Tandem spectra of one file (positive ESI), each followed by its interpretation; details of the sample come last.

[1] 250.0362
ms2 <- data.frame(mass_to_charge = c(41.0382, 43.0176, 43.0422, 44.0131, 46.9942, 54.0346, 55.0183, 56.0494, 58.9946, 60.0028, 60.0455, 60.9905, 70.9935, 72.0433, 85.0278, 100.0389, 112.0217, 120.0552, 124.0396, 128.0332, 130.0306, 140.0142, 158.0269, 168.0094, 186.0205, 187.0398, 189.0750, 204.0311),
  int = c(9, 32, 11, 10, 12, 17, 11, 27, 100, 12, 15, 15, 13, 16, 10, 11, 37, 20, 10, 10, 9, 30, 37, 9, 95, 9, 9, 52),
  label = c("C3H5+", "C2H3O+", NA, "CH2NO+", "CH3S+", NA, "C3H3O+", "C3H6N+", "C2H3S+", NA, NA, NA, "C3H3S+", "C3H6NO+", "C4H5O2+", "C4H6NO2+", NA, "C8H8O+•", NA, "C5H6NO3+", "C5H8NOS+", NA, NA, "C7H6NO2S+ loss of CH6O4", "C7H8NO3S+ loss of CH2O2 + H2O", NA, NA, "C7H10NO4S+ loss of CH2O2"))
Tentative composition C8H12NO6S+. A better scan would help confirm this. Estimated probability 0.89. Elutes at 2.3 min. Collision energy 20.

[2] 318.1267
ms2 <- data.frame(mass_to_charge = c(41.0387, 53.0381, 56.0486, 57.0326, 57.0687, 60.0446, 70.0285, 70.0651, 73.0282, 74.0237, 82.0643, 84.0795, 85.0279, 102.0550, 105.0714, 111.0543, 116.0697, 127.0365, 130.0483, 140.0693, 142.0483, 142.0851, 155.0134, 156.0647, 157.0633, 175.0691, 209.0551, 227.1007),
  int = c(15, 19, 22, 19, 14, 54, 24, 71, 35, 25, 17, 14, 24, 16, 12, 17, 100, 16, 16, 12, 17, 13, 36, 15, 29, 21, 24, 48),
  label = c("C3H5+", "C4H5+", "C3H6N+", "C3H5O+", "C4H9+", "C2H6NO+", "C3H4NO+", "C4H8N+", "C3H5O2+", "C2H4NO2+", "C5H8N+", "C5H10N+", "C4H5O2+", "C4H8NO2+", NA, "C5H7N2O+", "C5H10NO2+", "C4H5N3O2+•", "C5H8NO3+", "C7H10NO2+", "C6H8NO3+", "C7H12NO2+", NA, "C7H10NO3+", "C11H9O+", "C6H11N2O4+", "C9H9N2O4+", "C10H15N2O4+ loss of C2H5NO3"))
Tentative composition C12H20N3O7+. Estimated probability 0.54. Elutes at 2.4 min. Collision energy 20.
Candidates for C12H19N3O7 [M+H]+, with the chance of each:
  Ser-Asp-Pro, NC(CO)C(=O)NC(CC(=O)O)C(=O)N1CCCC1C(=O)O, p=27%
  Asp-Ser-Pro, NC(CC(=O)O)C(=O)NC(CO)C(=O)N1CCCC1C(=O)O, p=7%
  something else, p=66%

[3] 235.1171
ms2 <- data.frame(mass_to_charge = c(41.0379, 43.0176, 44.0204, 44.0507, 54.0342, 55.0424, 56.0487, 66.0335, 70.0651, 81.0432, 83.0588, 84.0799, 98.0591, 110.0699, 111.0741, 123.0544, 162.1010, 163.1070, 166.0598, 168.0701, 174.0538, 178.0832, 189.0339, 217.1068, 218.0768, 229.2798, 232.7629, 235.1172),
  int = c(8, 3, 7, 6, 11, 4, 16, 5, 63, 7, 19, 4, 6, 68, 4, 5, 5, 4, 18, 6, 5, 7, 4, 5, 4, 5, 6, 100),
  label = c("C3H5+", "C2H3O+", NA, NA, "C3H4N+", NA, "C3H6N+", "C4H4N+", "C4H8N+", "C4H5N2+", "C4H7N2+", "C5H10N+", "C5H8NO+", "C5H8N3+", NA, "C6H7N2O+", "C9H12N3+ loss of C2H3NO2", NA, "C7H8N3O2+ loss of C4H7N", NA, "C10H8NO2+ loss of CH7N3", "C8H10N4O+•", NA, "C11H13N4O+ loss of H2O", NA, NA, NA, "C11H15N4O2+ precursor"))
[M+H]+ of C11H14N4O2; best candidate, uncertain: Cyclo(his-pro), O=C1C(Cc2cnc[nH]2)N=C(O)C2CCCN12. Class: Carboxylic acids and derivatives. Estimated probability 0.62. Elutes at 2.4 min. Collision energy 20.
Candidates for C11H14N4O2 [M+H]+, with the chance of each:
  Cyclo(his-pro), O=C1C(Cc2cnc[nH]2)N=C(O)C2CCCN12, p=62%
  something else, p=38%

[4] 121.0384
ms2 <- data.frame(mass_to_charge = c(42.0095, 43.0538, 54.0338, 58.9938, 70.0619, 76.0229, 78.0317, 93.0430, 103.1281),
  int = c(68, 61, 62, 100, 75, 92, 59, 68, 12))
Tentative composition C6H5N2O+. A better scan would help confirm this. Some main peaks are unassigned, so the spectrum may be mixed. Elutes at 2.4 min. Collision energy 20.

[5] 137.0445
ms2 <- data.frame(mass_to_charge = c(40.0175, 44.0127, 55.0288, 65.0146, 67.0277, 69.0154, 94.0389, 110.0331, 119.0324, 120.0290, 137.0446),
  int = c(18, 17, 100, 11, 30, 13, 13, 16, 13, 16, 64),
  label = c("C2H2N+ loss of C3H3N3O", "CH2NO+ loss of C4H3N3", "C2H3N2+ loss of C3H2N2O", NA, "C3H3N2+ loss of C2H2N2O", NA, "C4H4N3+ loss of HNCO", NA, NA, NA, "C5H5N4O+ precursor"))
C5H5N4O+; most likely C5H4N4O as [M+H]+. No structure assigned. A better scan would help confirm this. Estimated probability 0.75. Elutes at 2.4 min. Collision energy 20.
Candidates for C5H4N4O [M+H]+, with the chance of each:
  Allopurinol, Oc1ncnc2n[nH]cc12, p=39%
  Hypoxanthine, Oc1ncnc2nc[nH]c12, p=18%
  1H-imidazo[4,5-d][1,2,6]oxadiazepine, C1=NOC=Nc2nc[nH]c21, p=10%
  something else, p=33%

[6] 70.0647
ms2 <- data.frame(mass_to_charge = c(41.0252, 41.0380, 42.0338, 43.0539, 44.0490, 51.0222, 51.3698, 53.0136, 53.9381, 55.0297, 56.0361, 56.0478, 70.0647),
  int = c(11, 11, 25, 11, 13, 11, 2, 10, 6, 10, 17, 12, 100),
  label = c(NA, "C3H5+ loss of CH3N", "C2H4N+ loss of C2H4", "C3H7+ loss of HCN", "C2H6N+ loss of C2H2", NA, NA, NA, NA, NA, NA, NA, "C4H8N+ precursor"))
Composition C4H8N+; not identified further. A better scan would help confirm this. Estimated probability 0.96. Elutes at 2.4 min. Collision energy 20.

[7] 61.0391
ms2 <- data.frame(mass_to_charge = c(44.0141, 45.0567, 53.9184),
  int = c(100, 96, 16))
Tentative composition CH5N2O+. A better scan would help confirm this. Some main peaks are unassigned, so the spectrum may be mixed. Elutes at 2.4 min. Collision energy 20.

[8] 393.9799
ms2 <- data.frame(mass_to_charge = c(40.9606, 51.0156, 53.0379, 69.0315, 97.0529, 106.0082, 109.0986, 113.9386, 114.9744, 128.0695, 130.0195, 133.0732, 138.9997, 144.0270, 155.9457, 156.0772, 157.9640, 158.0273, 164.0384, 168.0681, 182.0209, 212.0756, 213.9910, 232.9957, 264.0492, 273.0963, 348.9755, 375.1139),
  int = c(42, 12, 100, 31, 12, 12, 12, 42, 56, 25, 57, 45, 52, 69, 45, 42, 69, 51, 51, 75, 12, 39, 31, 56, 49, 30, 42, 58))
Fragments with one fitting formula: 128.0695 C6H10NO2+, 53.0379 C4H5+. No confident formula. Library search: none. Elutes at 2.4 min. Collision energy 20.

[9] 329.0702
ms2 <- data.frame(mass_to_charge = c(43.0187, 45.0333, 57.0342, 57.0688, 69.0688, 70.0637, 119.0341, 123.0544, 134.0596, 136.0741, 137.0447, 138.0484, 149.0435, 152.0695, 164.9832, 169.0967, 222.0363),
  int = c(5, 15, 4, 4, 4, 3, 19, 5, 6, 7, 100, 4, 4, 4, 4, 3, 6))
Fragments with one fitting formula: 137.0447 C5H5N4O+, 123.0544 C6H7N2O+, 119.0341 C5H3N4+, 45.0333 C2H5O+. Ranked ion formulas (unconfirmed): C11H13N4O8+ (score 0.35, explains 56%). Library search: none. Elutes at 2.3 min. Collision energy 20.

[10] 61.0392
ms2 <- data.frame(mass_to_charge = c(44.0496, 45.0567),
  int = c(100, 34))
Composition CH5N2O+; not identified further. A better scan would help confirm this. Some main peaks are unassigned, so the spectrum may be mixed. Elutes at 2.4 min. Collision energy 20.

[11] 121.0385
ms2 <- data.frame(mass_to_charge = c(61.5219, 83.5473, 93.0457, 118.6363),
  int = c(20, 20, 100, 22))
Composition C6H5N2O+; not identified further. A better scan would help confirm this. Elutes at 2.4 min. Collision energy 20.

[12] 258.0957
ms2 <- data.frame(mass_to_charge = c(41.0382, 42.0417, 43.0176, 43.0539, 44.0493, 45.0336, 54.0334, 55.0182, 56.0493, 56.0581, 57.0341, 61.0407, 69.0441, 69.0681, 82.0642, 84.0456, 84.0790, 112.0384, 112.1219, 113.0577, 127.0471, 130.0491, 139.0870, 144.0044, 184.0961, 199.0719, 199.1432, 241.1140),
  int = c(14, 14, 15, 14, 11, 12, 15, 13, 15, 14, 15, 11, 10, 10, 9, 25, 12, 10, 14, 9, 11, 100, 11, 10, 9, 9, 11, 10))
Neutral losses: C6H10O4 to 112.0384, C8H13NO5 to 55.0182. Fragments with one fitting formula: 130.0491 C5H8NO3+, 112.0384 C5H6NO2+, 82.0642 C5H8N+, 69.0441 C3H5N2+, 56.0493 C3H6N+, 54.0334 C3H4N+, 45.0336 C2H5O+, 44.0493 C2H6N+, 43.0539 C3H7+, 43.0176 C2H3O+, 41.0382 C3H5+. No confident formula. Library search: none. Elutes at 2.4 min. Collision energy 20.

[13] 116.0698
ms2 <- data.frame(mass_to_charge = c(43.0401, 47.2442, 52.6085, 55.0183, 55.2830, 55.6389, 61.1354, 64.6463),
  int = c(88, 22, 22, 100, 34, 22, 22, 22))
Tentative composition C5H10NO2+. A better scan would help confirm this. Some main peaks are unassigned, so the spectrum may be mixed. Elutes at 2.4 min. Collision energy 20.

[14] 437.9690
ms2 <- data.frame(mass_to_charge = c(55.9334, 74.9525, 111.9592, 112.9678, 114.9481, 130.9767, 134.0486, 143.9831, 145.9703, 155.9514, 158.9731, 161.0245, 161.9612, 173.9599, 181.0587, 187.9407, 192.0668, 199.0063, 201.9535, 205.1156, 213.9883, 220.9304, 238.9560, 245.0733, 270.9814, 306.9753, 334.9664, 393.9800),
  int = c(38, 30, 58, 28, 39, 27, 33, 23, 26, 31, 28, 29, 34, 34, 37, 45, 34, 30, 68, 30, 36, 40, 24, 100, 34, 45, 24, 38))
Neutral losses: CO2 to 393.9800. No confident formula. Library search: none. Elutes at 2.4 min. Collision energy 20.

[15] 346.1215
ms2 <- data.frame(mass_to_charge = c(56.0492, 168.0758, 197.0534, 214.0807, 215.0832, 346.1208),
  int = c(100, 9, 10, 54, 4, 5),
  label = c("C3H6N+", "C7H10N3O2+", "C8H9N2O4+", "C8H12N3O4+", NA, "C13H20N3O8+ precursor"))
[M+H]+ of C13H19N3O8; best candidate, uncertain: 3-(3-amino-3-carboxypropyl)uridine, NC(CCn1c(=O)ccn(C2OC(CO)C(O)C2O)c1=O)C(=O)O. Estimated probability 0.65. Elutes at 2.3 min. Collision energy 20.
Candidates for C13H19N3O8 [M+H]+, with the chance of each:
  3-(3-amino-3-carboxypropyl)uridine, NC(CCn1c(=O)ccn(C2OC(CO)C(O)C2O)c1=O)C(=O)O, p=65%
  something else, p=35%

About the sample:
Source: Homo sapiens
Instrument: Bruker TIMS tof MS
Preparation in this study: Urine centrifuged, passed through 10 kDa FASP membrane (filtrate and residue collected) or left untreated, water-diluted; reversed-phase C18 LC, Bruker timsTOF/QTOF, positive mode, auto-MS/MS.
Run details: extract: FASP residue (concentrate); material: urine; chromatography: Reversed phase; Bruker Intensity Solo 1.8 C18-2 (2.1 × 100 mm 1.8 μm 90 Å)
Dataset: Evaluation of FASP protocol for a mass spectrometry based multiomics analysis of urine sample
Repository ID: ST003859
